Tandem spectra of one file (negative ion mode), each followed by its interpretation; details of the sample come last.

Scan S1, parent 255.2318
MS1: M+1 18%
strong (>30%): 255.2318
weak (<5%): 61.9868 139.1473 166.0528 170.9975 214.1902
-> Best ion formula, uncertain: C16H31O2-. Retention 0.1 min. Collision energy 35.

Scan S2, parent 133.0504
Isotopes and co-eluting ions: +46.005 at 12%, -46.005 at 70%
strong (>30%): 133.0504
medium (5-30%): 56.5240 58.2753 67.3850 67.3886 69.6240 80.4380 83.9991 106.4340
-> Best ion formula, uncertain: C5H9O4-. This scan alone may not settle the call. Retention 0.1 min. Collision energy 35.

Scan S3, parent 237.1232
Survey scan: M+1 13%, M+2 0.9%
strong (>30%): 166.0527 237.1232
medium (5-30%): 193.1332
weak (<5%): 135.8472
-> Best ion formula, uncertain: C12H17N2O3-. Retention 0.2 min. Collision energy 35.

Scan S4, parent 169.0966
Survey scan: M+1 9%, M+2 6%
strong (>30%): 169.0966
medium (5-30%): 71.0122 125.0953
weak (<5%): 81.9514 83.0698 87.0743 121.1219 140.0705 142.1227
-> Best ion formula, uncertain: C8H13N2O2-. This spectrum alone may not be enough to confirm it. Retention 0.2 min. Collision energy 35.

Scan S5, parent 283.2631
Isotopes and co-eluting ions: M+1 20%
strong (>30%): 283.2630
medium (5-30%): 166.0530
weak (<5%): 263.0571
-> The ion is C18H35O2-. This scan alone may not settle the call. Retention 0.3 min. Collision energy 35.

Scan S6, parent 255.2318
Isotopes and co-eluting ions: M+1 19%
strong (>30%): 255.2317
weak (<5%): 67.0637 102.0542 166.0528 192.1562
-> Best ion formula, uncertain: C16H31O2-. Retention 0.5 min. Collision energy 35.

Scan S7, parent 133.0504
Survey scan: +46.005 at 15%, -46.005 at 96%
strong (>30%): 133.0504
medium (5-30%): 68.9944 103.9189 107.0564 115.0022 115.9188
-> Best ion formula, uncertain: C5H9O4-. This scan alone may not settle the call. Retention 0.5 min. Collision energy 35.

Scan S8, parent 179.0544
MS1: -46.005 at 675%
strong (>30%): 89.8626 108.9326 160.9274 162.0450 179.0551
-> Best ion formula, uncertain: C6H11O6-. Another ion of the same compound would help confirm this. Some main peaks are unassigned, so the spectrum may be mixed. Retention 0.5 min. Collision energy 35.

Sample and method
Sample origin: Mus musculus
Acquired on: Thermo Q Exactive Orbitrap
Time: embryonic day 15
Treatment: 13C-glucose infusion of dam for 3 hours
Genotype: wild type dam
Material: fetal brain
Health: normal pregnancy (euglycemic)
Sample: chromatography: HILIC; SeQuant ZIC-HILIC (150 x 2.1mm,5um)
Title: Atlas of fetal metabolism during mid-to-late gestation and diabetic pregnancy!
